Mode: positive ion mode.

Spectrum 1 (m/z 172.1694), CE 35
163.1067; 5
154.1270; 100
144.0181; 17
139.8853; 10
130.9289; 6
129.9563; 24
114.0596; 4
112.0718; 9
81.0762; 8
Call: Best ion formula, uncertain: C10H22NO+. Much of the strong signal is not assigned to this ion. RT = 18.5 min

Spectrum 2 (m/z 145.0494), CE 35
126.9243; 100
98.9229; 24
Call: Best ion formula, uncertain: C6H9O4+. Much of the strong signal is not assigned to this ion. RT = 17.5 min

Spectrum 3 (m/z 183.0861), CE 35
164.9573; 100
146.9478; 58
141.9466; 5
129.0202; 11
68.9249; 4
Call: Best ion formula, uncertain: C6H15O6+. Much of the strong signal is not assigned to this ion. RT = 16.1 min

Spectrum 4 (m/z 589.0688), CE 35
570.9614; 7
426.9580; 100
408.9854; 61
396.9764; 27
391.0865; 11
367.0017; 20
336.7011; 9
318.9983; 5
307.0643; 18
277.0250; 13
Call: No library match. Formula: undetermined. RT = 15.3 min

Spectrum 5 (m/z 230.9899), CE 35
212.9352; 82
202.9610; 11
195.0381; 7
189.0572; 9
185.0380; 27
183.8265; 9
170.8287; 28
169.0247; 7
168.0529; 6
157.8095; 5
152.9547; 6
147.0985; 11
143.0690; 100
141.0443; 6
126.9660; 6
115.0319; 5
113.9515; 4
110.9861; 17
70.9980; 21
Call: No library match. Formula: undetermined. RT = 17.1 min

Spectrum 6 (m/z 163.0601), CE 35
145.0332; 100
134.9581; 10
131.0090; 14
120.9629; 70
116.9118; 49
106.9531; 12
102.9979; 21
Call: Best ion formula, uncertain: C6H11O5+. Much of the strong signal is not assigned to this ion. RT = 18.1 min

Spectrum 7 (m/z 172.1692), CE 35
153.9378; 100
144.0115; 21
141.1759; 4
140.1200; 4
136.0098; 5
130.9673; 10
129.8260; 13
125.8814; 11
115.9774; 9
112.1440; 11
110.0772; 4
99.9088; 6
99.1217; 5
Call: Best ion formula, uncertain: C10H22NO+. Much of the strong signal is not assigned to this ion. RT = 16.4 min

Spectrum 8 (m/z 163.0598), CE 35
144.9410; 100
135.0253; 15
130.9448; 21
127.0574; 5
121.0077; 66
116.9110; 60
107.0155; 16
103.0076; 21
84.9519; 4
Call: Best ion formula, uncertain: C6H11O5+. Much of the strong signal is not assigned to this ion. RT = 17.5 min

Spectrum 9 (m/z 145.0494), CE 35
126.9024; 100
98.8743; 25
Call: Best ion formula, uncertain: C6H9O4+. Much of the strong signal is not assigned to this ion. RT = 18.0 min

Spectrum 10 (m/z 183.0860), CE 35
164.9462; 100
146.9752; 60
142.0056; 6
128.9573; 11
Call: Best ion formula, uncertain: C6H15O6+. Much of the strong signal is not assigned to this ion. RT = 17.4 min

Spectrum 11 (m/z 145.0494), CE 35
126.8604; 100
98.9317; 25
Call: Best ion formula, uncertain: C6H9O4+. Much of the strong signal is not assigned to this ion. RT = 16.7 min

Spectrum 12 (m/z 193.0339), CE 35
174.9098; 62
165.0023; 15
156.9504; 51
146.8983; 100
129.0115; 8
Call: Likely inorganic or metal-containing ion. (p = 0.65) The spectrum may be mixed. RT = 15.8 min

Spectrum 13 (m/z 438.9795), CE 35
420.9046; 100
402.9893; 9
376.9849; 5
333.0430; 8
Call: Likely inorganic or metal-containing ion. (p = 0.80). RT = 15.5 min

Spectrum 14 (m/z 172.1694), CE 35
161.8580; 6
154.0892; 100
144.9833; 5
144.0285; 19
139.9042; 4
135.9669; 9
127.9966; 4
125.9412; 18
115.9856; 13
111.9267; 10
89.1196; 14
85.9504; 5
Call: Best ion formula, uncertain: C10H22NO+. Much of the strong signal is not assigned to this ion. RT = 17.3 min

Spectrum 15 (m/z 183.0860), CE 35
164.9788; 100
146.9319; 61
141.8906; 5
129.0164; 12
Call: Best ion formula, uncertain: C6H15O6+. Much of the strong signal is not assigned to this ion. RT = 16.9 min

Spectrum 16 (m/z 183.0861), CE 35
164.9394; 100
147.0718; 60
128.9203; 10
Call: Best ion formula, uncertain: C6H15O6+. Much of the strong signal is not assigned to this ion. RT = 15.1 min

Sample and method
Listed for the study as a whole: Petroselinum crispum, blank sample
Mass spectrometer: LTQ-FT (Thermo Fisher Scientific)
This injection: cultivar: Paramount; tissue: shoot; treatment: greenhouse grown, 15N labeled; organism: Petroselinum crispum
Dataset: LC-MS analysis of parsley
Accession: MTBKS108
